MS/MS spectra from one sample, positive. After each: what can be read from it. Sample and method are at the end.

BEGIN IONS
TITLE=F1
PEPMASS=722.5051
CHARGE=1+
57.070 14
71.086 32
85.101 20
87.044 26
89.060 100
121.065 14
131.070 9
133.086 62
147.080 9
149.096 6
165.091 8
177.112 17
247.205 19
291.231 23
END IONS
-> Tentatively CCCCCCCCCc1ccc(OCCOCCOCCOCCOCCOCCOCCOCCOCCOCCOCCO)cc1 or a related isomer (C37H68O12, [M+NH4]+). Likely class: Phenol ethers. Retention time: 4.7 min.
Structure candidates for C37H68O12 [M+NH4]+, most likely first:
CCCCCCCCCc1ccc(OCCOCCOCCOCCOCCOCCOCCOCCOCCOCCOCCO)cc1 (37%)
CCCCCCC(C)(C)c1ccc(OCCOCCOCCOCCOCCOCCOCCOCCOCCOCCOCCO)cc1 (11%)
CCC(C)CCC(CC)c1ccc(OCCOCCOCCOCCOCCOCCOCCOCCOCCOCCOCCO)cc1 (6%)
not listed (46%)
Peak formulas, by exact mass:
291.231 = C19H31O2+
247.205 = C17H27O+
177.112 = C8H17O4+
165.091 = C10H13O2+
149.096 = C10H13O+
147.080 = C10H11O+
133.086 = C6H13O3+
131.070 = C6H11O3+
121.065 = C8H9O+
89.060 = C4H9O2+
87.044 = C4H7O2+
85.101 = C6H13+
71.086 = C5H11+
57.070 = C4H9+

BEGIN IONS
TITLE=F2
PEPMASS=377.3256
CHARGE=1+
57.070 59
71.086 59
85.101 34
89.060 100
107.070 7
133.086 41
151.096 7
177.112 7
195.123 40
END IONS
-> Tentatively 2-[2-[2-(2-tridecoxyethoxy)ethoxy]ethoxy]ethanol, CCCCCCCCCCCCCOCCOCCOCCOCCO or a related isomer (C21H44O5, [M+H]+). Likely class: Organooxygen compounds. Retention time: 5.0 min.
Structure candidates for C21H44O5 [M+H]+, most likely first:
2-[2-[2-(2-tridecoxyethoxy)ethoxy]ethoxy]ethanol, CCCCCCCCCCCCCOCCOCCOCCOCCO (58%)
not listed (42%)
Peak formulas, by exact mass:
195.123 = C8H19O5+ loss of C13H26
151.096 = C6H15O4+
107.070 = C4H11O3+
85.101 = C6H13+
71.086 = C5H11+
57.070 = C4H9+

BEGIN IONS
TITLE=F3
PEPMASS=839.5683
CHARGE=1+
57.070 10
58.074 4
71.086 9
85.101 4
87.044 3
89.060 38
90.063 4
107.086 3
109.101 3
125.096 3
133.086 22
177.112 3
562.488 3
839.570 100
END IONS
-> Ion C41H84NaO15+, likely [M+Na]+ of C41H84O15; structure open. Likely class: Organooxygen compounds. This ion alone may not settle the call. Retention time: 4.9 min.
Peak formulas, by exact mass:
839.570 = precursor
177.112 = C8H17O4+
133.086 = C6H13O3+
125.096 = C8H13O+
109.101 = C8H13+
107.086 = C8H11+
89.060 = C4H9O2+
87.044 = C4H7O2+
85.101 = C6H13+
71.086 = C5H11+
57.070 = C4H9+

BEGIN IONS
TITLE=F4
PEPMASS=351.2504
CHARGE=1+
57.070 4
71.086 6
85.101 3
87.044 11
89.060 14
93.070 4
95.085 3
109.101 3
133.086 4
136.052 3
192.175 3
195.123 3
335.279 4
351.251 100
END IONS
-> Ion C21H35O4+, likely [M+H]+ of C21H34O4; structure open. This scan alone may not settle the call. Retention time: 4.4 min.
Peak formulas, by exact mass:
351.251 = precursor
136.052 = C8H8O2+•
109.101 = C8H13+
95.085 = C7H11+
93.070 = C7H9+
87.044 = C4H7O2+
85.101 = C6H13+
71.086 = C5H11+
57.070 = C4H9+

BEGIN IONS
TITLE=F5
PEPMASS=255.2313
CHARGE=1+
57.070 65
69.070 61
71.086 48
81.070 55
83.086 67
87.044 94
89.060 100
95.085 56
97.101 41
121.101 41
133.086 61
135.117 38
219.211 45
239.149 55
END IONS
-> Ion C16H31O2+, likely [M+H]+ of C16H30O2; structure open. Retention time: 4.4 min.
Peak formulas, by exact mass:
219.211 = C16H27+ loss of 2 H2O
135.117 = C10H15+ loss of C6H16O2
121.101 = C9H13+ loss of C7H18O2
97.101 = C7H13+ loss of C9H18O2
95.085 = C7H11+ loss of C9H20O2
87.044 = C4H7O2+ loss of C12H24
83.086 = C6H11+ loss of C10H20O2
81.070 = C6H9+ loss of C10H22O2
71.086 = C5H11+ loss of C11H20O2
69.070 = C5H9+ loss of C11H22O2
57.070 = C4H9+ loss of C12H22O2

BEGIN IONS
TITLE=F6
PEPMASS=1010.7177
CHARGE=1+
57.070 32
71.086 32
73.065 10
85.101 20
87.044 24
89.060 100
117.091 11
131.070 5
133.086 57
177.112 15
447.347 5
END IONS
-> Ion C49H104NO19+, likely [M+NH4]+ of C49H100O19; structure open. Retention time: 4.9 min.
Structure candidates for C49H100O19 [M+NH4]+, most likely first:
CCCCCCCCCCCCCOCCOCCOCCOCCOCCOCCOCCOCCOCCOCCOCCOCCOCCOCCOCCOCCOCCOCCO (18%)
CC(C)CCCCCCCCCCOCCOCCOCCOCCOCCOCCOCCOCCOCCOCCOCCOCCOCCOCCOCCOCCOCCOCCO (5%)
not listed (77%)
Peak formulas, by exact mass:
447.347 = C28H47O4+
177.112 = C8H17O4+
133.086 = C6H13O3+
131.070 = C6H11O3+
117.091 = C6H13O2+
89.060 = C4H9O2+
87.044 = C4H7O2+
85.101 = C6H13+
73.065 = C4H9O+
71.086 = C5H11+
57.070 = C4H9+

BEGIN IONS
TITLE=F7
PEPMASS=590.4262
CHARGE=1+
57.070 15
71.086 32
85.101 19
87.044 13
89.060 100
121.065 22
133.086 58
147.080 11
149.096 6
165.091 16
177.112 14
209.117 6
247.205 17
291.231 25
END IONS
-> Tentatively CCCCCCCCCc1ccc(OCCOCCOCCOCCOCCOCCOCCOCCO)cc1 or a related isomer (C31H56O9, [M+NH4]+). Likely class: Phenol ethers. Retention time: 4.8 min.
Structure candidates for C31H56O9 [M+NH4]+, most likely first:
CCCCCCCCCc1ccc(OCCOCCOCCOCCOCCOCCOCCOCCO)cc1 (30%)
CCCCCCC(C)(C)c1ccc(OCCOCCOCCOCCOCCOCCOCCOCCO)cc1 (20%)
not listed (50%)
Peak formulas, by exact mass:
291.231 = C19H31O2+
247.205 = C17H27O+
209.117 = C12H17O3+
165.091 = C10H13O2+
149.096 = C10H13O+
147.080 = C10H11O+
121.065 = C8H9O+
87.044 = C4H7O2+
85.101 = C6H13+
71.086 = C5H11+
57.070 = C4H9+

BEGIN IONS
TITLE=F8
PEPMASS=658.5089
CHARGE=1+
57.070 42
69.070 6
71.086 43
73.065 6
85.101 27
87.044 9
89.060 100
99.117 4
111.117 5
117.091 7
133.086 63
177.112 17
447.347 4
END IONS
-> Tentatively C13-Alcohol-10-ethoxylate, CCCCCCCCCCCCCOCCOCCOCCOCCOCCOCCOCCOCCOCCOCCO or a related isomer (C33H68O11, [M+NH4]+). Likely class: Organooxygen compounds. Retention time: 4.8 min.
Structure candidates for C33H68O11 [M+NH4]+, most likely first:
C13-Alcohol-10-ethoxylate, CCCCCCCCCCCCCOCCOCCOCCOCCOCCOCCOCCOCCOCCOCCO (38%)
CC(C)CCCCCCCCCCOCCOCCOCCOCCOCCOCCOCCOCCOCCOCCO (4%)
not listed (58%)
Peak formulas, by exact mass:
177.112 = C8H17O4+
133.086 = C6H13O3+
117.091 = C6H13O2+
111.117 = C8H15+
99.117 = C7H15+
89.060 = C4H9O2+
87.044 = C4H7O2+
85.101 = C6H13+
73.065 = C4H9O+
71.086 = C5H11+
69.070 = C5H9+
57.070 = C4H9+

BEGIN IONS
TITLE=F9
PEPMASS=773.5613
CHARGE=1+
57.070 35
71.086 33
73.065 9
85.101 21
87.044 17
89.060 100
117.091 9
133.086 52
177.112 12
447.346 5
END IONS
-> Ion C39H81O14+, likely [M+H]+ of C39H80O14; structure open. Likely class: Organooxygen compounds. Retention time: 4.9 min.
Structure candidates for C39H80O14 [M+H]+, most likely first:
CCCCCCCCCCCCCOCCOCCOCCOCCOCCOCCOCCOCCOCCOCCOCCOCCOCCO (29%)
CC(C)CCCCCCCCCCOCCOCCOCCOCCOCCOCCOCCOCCOCCOCCOCCOCCOCCO (4%)
not listed (67%)
Peak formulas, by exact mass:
177.112 = C8H17O4+
133.086 = C6H13O3+
117.091 = C6H13O2+
89.060 = C4H9O2+
87.044 = C4H7O2+
85.101 = C6H13+
73.065 = C4H9O+
71.086 = C5H11+
57.070 = C4H9+

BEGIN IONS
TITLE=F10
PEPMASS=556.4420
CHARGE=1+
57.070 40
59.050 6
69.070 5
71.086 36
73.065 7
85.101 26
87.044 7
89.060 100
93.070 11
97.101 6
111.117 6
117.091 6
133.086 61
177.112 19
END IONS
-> [M+NH4]+ of C28H58O9; probably Octaethylene glycol monododecyl ether, CCCCCCCCCCCCOCCOCCOCCOCCOCCOCCOCCOCCO or a near isomer. Likely class: Organooxygen compounds. Retention time: 4.7 min.
Structure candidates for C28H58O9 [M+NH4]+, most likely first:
Octaethylene glycol monododecyl ether, CCCCCCCCCCCCOCCOCCOCCOCCOCCOCCOCCOCCO (73%)
not listed (27%)
Peak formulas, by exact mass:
177.112 = C8H17O4+
133.086 = C6H13O3+
117.091 = C6H13O2+
111.117 = C8H15+
97.101 = C7H13+
93.070 = C7H9+
89.060 = C4H9O2+
87.044 = C4H7O2+
85.101 = C6H13+
73.065 = C4H9O+
71.086 = C5H11+
69.070 = C5H9+
59.050 = C3H7O+
57.070 = C4H9+

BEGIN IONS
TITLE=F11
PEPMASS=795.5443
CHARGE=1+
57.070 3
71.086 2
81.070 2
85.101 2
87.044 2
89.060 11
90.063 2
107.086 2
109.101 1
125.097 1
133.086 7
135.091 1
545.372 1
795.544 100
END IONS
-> Ion C39H80NaO14+, likely [M+Na]+ of C39H80O14; structure open. Likely class: Organooxygen compounds. This ion alone may not settle the call. Retention time: 4.9 min.
Peak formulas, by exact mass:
795.544 = precursor
133.086 = C6H13O3+
125.097 = C8H13O+
109.101 = C8H13+
107.086 = C8H11+
89.060 = C4H9O2+
87.044 = C4H7O2+
85.101 = C6H13+
81.070 = C6H9+
71.086 = C5H11+
57.070 = C4H9+

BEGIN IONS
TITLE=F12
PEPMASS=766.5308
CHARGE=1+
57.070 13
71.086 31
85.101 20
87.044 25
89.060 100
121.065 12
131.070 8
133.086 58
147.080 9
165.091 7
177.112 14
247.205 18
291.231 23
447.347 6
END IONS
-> Tentatively CCCCCCCCCc1ccc(OCCOCCOCCOCCOCCOCCOCCOCCOCCOCCOCCOCCO)cc1 or a related isomer (C39H72O13, [M+NH4]+). Retention time: 4.7 min.
Structure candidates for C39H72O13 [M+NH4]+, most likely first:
CCCCCCCCCc1ccc(OCCOCCOCCOCCOCCOCCOCCOCCOCCOCCOCCOCCO)cc1 (33%)
CCCCCCC(C)(C)c1ccc(OCCOCCOCCOCCOCCOCCOCCOCCOCCOCCOCCOCCO)cc1 (4%)
not listed (63%)
Peak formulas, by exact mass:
291.231 = C19H31O2+
247.205 = C17H27O+
177.112 = C8H17O4+
165.091 = C10H13O2+
147.080 = C10H11O+
133.086 = C6H13O3+
131.070 = C6H11O3+
121.065 = C8H9O+
89.060 = C4H9O2+
87.044 = C4H7O2+
85.101 = C6H13+
71.086 = C5H11+
57.070 = C4H9+

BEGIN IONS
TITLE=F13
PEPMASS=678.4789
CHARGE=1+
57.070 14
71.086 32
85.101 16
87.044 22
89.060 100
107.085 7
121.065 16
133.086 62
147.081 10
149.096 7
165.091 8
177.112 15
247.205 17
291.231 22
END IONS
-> Tentatively CCCCCCCCCc1ccc(OCCOCCOCCOCCOCCOCCOCCOCCOCCOCCO)cc1 or a related isomer (C35H64O11, [M+NH4]+). Retention time: 4.7 min.
Structure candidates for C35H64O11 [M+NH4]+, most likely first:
CCCCCCCCCc1ccc(OCCOCCOCCOCCOCCOCCOCCOCCOCCOCCO)cc1 (17%)
CCCCCCC(C)(C)c1ccc(OCCOCCOCCOCCOCCOCCOCCOCCOCCOCCO)cc1 (14%)
CC(C)CC(C)CC(C)c1ccc(OCCOCCOCCOCCOCCOCCOCCOCCOCCOCCO)cc1 (6%)
not listed (63%)
Peak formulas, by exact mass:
291.231 = C19H31O2+
247.205 = C17H27O+
177.112 = C8H17O4+
165.091 = C10H13O2+
149.096 = C10H13O+
147.081 = C10H11O+
133.086 = C6H13O3+
121.065 = C8H9O+
107.085 = C8H11+
89.060 = C4H9O2+
87.044 = C4H7O2+
85.101 = C6H13+
71.086 = C5H11+
57.070 = C4H9+

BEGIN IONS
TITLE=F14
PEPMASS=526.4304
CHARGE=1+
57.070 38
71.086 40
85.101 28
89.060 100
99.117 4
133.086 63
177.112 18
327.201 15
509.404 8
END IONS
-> Tentatively CCCCCCCCCCCCCOCCOCCOCCOCCOCCOCCOCCO or a related isomer (C27H56O8, [M+NH4]+). Likely class: Organooxygen compounds. Retention time: 4.9 min.
Structure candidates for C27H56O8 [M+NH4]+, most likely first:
CCCCCCCCCCCCCOCCOCCOCCOCCOCCOCCOCCO (69%)
CC(C)CCCCCCCCCCOCCOCCOCCOCCOCCOCCOCCO (4%)
not listed (27%)
Peak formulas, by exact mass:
509.404 = C27H57O8+ loss of NH3
327.201 = C14H31O8+ loss of C13H29N
99.117 = C7H15+
85.101 = C6H13+
71.086 = C5H11+
57.070 = C4H9+

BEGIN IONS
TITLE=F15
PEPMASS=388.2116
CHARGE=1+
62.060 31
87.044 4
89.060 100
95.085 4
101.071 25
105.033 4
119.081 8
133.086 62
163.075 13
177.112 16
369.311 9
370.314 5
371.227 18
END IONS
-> Best ion formula, uncertain: C22H30NO5+. Retention time: 4.4 min.
Peak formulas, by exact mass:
163.075 = C10H11O2+
105.033 = C7H5O+
95.085 = C7H11+
87.044 = C4H7O2+

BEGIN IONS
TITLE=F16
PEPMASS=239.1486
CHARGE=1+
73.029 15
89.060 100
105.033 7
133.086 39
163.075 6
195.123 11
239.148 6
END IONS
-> Likely pentaethylene glycol, OCCOCCOCCOCCOCCO (C10H22O6, [M+H]+). Likely class: Organooxygen compounds. Retention time: 4.7 min.
Structure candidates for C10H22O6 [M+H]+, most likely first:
pentaethylene glycol, OCCOCCOCCOCCOCCO (87%)
not listed (13%)
Peak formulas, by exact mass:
239.148 = precursor
195.123 = C8H19O5+ loss of C2H4O
133.086 = C6H13O3+ (piece *CCOCCOCCO)
105.033 = C7H5O+ loss of C3H18O5
89.060 = C4H9O2+ (piece *CCOCCO)
73.029 = C3H5O2+ loss of C7H18O4

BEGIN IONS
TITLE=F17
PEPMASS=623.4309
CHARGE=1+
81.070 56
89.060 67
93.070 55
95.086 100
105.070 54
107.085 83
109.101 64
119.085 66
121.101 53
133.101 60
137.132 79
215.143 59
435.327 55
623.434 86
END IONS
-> Best ion formula, uncertain: C39H59O6+. Retention time: 4.4 min.
Peak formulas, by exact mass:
623.434 = precursor
435.327 = C30H43O2+ loss of C9H16O4
215.143 = C15H19O+
137.132 = C10H17+
133.101 = C10H13+
121.101 = C9H13+
119.085 = C9H11+
109.101 = C8H13+
107.085 = C8H11+
105.070 = C8H9+
95.086 = C7H11+
93.070 = C7H9+
81.070 = C6H9+

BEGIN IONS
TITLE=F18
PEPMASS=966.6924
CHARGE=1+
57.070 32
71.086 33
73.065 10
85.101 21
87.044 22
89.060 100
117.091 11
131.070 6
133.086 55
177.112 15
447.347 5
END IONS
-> Tentatively CCCCCCCCCCCCCOCCOCCOCCOCCOCCOCCOCCOCCOCCOCCOCCOCCOCCOCCOCCOCCOCCO or a related isomer (C47H96O18, [M+NH4]+). Retention time: 4.8 min.
Structure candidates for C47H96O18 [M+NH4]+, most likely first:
CCCCCCCCCCCCCOCCOCCOCCOCCOCCOCCOCCOCCOCCOCCOCCOCCOCCOCCOCCOCCOCCO (28%)
CC(C)CCCCCCCCCCOCCOCCOCCOCCOCCOCCOCCOCCOCCOCCOCCOCCOCCOCCOCCOCCOCCO (15%)
not listed (57%)
Peak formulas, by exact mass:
447.347 = C28H47O4+
177.112 = C8H17O4+
133.086 = C6H13O3+
131.070 = C6H11O3+
117.091 = C6H13O2+
89.060 = C4H9O2+
87.044 = C4H7O2+
85.101 = C6H13+
73.065 = C4H9O+
71.086 = C5H11+
57.070 = C4H9+

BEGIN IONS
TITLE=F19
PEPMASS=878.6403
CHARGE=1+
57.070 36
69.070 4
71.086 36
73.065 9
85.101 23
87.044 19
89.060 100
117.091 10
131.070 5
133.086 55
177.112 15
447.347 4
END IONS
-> Tentatively CCCCCCCCCCCCCOCCOCCOCCOCCOCCOCCOCCOCCOCCOCCOCCOCCOCCOCCOCCO or a related isomer (C43H88O16, [M+NH4]+). Likely class: Organooxygen compounds. Retention time: 4.8 min.
Structure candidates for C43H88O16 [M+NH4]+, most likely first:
CCCCCCCCCCCCCOCCOCCOCCOCCOCCOCCOCCOCCOCCOCCOCCOCCOCCOCCOCCO (28%)
CC(C)CCCCCCCCCCOCCOCCOCCOCCOCCOCCOCCOCCOCCOCCOCCOCCOCCOCCOCCO (7%)
not listed (65%)
Peak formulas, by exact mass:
447.347 = C28H47O4+
177.112 = C8H17O4+
133.086 = C6H13O3+
131.070 = C6H11O3+
117.091 = C6H13O2+
89.060 = C4H9O2+
87.044 = C4H7O2+
85.101 = C6H13+
73.065 = C4H9O+
71.086 = C5H11+
69.070 = C5H9+
57.070 = C4H9+

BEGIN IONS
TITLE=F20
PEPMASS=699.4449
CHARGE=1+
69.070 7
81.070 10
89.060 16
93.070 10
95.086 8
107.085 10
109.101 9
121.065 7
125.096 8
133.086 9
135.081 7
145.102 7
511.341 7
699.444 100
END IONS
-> Fragments with one fitting formula: 145.102 C11H13+, 135.081 C9H11O+, 109.101 C8H13+, 107.085 C8H11+, 95.086 C7H11+, 93.070 C7H9+, 89.060 C4H9O2+, 81.070 C6H9+, 69.070 C5H9+. Often a marker: 89.060 (polyethylene glycol unit); isomers are possible. Ranked ion formulas (unconfirmed): C41H63O9+, score 0.21. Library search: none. Retention time: 4.4 min.

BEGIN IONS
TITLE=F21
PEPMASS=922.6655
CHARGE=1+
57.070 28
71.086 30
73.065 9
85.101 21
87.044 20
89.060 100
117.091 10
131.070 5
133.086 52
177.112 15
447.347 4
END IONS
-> Tentatively CCCCCCCCCCCCCOCCOCCOCCOCCOCCOCCOCCOCCOCCOCCOCCOCCOCCOCCOCCOCCO or a related isomer (C45H92O17, [M+NH4]+). Retention time: 4.8 min.
Structure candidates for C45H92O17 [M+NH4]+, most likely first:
CCCCCCCCCCCCCOCCOCCOCCOCCOCCOCCOCCOCCOCCOCCOCCOCCOCCOCCOCCOCCO (33%)
CC(C)CCCCCCCCCCOCCOCCOCCOCCOCCOCCOCCOCCOCCOCCOCCOCCOCCOCCOCCOCCO (9%)
not listed (58%)
Peak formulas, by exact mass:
447.347 = C28H47O4+
177.112 = C8H17O4+
133.086 = C6H13O3+
131.070 = C6H11O3+
117.091 = C6H13O2+
89.060 = C4H9O2+
87.044 = C4H7O2+
85.101 = C6H13+
73.065 = C4H9O+
71.086 = C5H11+
57.070 = C4H9+

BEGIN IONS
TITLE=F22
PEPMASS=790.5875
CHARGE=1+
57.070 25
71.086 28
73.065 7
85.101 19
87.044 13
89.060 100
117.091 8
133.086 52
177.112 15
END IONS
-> Ion C39H84NO14+, likely [M+NH4]+ of C39H80O14; structure open. Likely class: Organooxygen compounds. Retention time: 5.0 min.
Structure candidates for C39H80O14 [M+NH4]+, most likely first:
CCCCCCCCCCCCCOCCOCCOCCOCCOCCOCCOCCOCCOCCOCCOCCOCCOCCO (26%)
CC(C)CCCCCCCCCCOCCOCCOCCOCCOCCOCCOCCOCCOCCOCCOCCOCCOCCO (5%)
not listed (69%)
Peak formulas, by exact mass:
177.112 = C8H17O4+
133.086 = C6H13O3+
117.091 = C6H13O2+
89.060 = C4H9O2+
87.044 = C4H7O2+
85.101 = C6H13+
73.065 = C4H9O+
71.086 = C5H11+
57.070 = C4H9+

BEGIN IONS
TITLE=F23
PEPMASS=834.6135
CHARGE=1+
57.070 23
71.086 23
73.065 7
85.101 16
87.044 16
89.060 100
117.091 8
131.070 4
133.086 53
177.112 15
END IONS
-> Ion C41H88NO15+, likely [M+NH4]+ of C41H84O15; structure open. Likely class: Organooxygen compounds. Retention time: 4.9 min.
Structure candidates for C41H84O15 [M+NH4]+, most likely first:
CCCCCCCCCCCCCOCCOCCOCCOCCOCCOCCOCCOCCOCCOCCOCCOCCOCCOCCO (28%)
CC(C)CCCCCCCCCCOCCOCCOCCOCCOCCOCCOCCOCCOCCOCCOCCOCCOCCOCCO (6%)
not listed (66%)
Peak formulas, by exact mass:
177.112 = C8H17O4+
133.086 = C6H13O3+
131.070 = C6H11O3+
117.091 = C6H13O2+
89.060 = C4H9O2+
87.044 = C4H7O2+
85.101 = C6H13+
73.065 = C4H9O+
71.086 = C5H11+
57.070 = C4H9+

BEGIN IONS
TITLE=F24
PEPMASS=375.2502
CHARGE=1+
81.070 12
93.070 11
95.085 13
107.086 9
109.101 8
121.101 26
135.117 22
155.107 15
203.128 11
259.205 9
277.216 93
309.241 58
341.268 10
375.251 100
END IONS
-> Ion C23H35O4+, likely [M+H]+ of C23H34O4; structure open. This scan alone may not settle the call. Retention time: 4.7 min.
Peak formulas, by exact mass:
375.251 = precursor
309.241 = C19H33O3+ loss of C4H2O
277.216 = C18H29O2+ loss of C5H6O2
259.205 = C18H27O+ loss of C5H8O3
203.128 = C10H19O4+ loss of C13H16
155.107 = C9H15O2+
135.117 = C10H15+
121.101 = C9H13+
109.101 = C8H13+
107.086 = C8H11+
95.085 = C7H11+
93.070 = C7H9+
81.070 = C6H9+

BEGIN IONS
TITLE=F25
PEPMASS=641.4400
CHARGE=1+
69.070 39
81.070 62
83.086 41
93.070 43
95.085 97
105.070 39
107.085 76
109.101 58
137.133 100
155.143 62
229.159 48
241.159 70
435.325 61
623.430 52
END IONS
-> The ion is C39H61O7+. This scan alone may not settle the call. Retention time: 4.4 min.
Peak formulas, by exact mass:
623.430 = C39H59O6+ loss of H2O
435.325 = C30H43O2+
241.159 = C17H21O+
229.159 = C16H21O+
155.143 = C10H19O+
137.133 = C10H17+
109.101 = C8H13+
107.085 = C8H11+
105.070 = C8H9+
95.085 = C7H11+
93.070 = C7H9+
83.086 = C6H11+
81.070 = C6H9+
69.070 = C5H9+

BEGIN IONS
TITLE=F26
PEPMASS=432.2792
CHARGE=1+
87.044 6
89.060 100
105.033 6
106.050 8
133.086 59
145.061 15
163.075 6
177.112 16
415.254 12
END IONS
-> Likely Nonaethylene glycol, OCCOCCOCCOCCOCCOCCOCCOCCOCCO (C18H38O10, [M+NH4]+). Likely class: Organooxygen compounds. Retention time: 4.4 min.
Structure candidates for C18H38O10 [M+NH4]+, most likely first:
Nonaethylene glycol, OCCOCCOCCOCCOCCOCCOCCOCCOCCO (84%)
not listed (16%)
Peak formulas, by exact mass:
415.254 = C18H39O10+ loss of NH3
177.112 = C8H17O4+ (piece *CCOCCOCCOCCO)
163.075 = C10H11O2+
133.086 = C6H13O3+ (piece *CCOCCOCCO)
105.033 = C7H5O+
89.060 = C4H9O2+ (piece *CCOCCO)
87.044 = C4H7O2+

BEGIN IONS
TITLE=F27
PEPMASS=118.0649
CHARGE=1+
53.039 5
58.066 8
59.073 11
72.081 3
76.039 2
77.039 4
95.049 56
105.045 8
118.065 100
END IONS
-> The ion is C8H8N+. Retention time: 4.4 min.

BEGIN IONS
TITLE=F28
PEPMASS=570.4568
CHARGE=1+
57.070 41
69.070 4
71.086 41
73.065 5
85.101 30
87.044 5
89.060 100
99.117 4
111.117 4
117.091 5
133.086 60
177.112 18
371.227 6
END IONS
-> Tentatively CCCCCCCCCCCCCOCCOCCOCCOCCOCCOCCOCCOCCO or a related isomer (C29H60O9, [M+NH4]+). Likely class: Organooxygen compounds. Retention time: 4.9 min.
Structure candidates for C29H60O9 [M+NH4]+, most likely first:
CCCCCCCCCCCCCOCCOCCOCCOCCOCCOCCOCCOCCO (41%)
CC(C)CCCCCCCCCCOCCOCCOCCOCCOCCOCCOCCOCCO (10%)
not listed (49%)
Peak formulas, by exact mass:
371.227 = C16H35O9+ loss of C13H29N
177.112 = C8H17O4+
133.086 = C6H13O3+
117.091 = C6H13O2+
111.117 = C8H15+
99.117 = C7H15+
89.060 = C4H9O2+
87.044 = C4H7O2+
85.101 = C6H13+
73.065 = C4H9O+
71.086 = C5H11+
69.070 = C5H9+
57.070 = C4H9+

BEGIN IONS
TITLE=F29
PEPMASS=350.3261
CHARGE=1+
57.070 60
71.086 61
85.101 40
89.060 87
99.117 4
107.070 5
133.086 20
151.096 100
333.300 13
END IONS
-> Tentatively 2-[2-(2-tridecoxyethoxy)ethoxy]ethanol, CCCCCCCCCCCCCOCCOCCOCCO or a related isomer (C19H40O4, [M+NH4]+). Likely class: Organooxygen compounds. Retention time: 5.0 min.
Structure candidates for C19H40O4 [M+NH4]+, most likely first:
2-[2-(2-tridecoxyethoxy)ethoxy]ethanol, CCCCCCCCCCCCCOCCOCCOCCO (59%)
2-[2-[2-(11-methyldodecoxy)ethoxy]ethoxy]ethanol, CC(C)CCCCCCCCCCOCCOCCOCCO (7%)
not listed (34%)
Peak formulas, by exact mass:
333.300 = C19H41O4+ loss of NH3
151.096 = C6H15O4+ loss of C13H29N
107.070 = C4H11O3+
99.117 = C7H15+
85.101 = C6H13+
71.086 = C5H11+
57.070 = C4H9+

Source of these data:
Source given for the study: environmental samples
Acquired on: Q Exactive
Preparation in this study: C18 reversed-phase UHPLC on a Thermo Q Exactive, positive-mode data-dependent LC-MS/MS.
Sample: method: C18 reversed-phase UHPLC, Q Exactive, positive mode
Data set: EMP 500 Metabolomics
Repository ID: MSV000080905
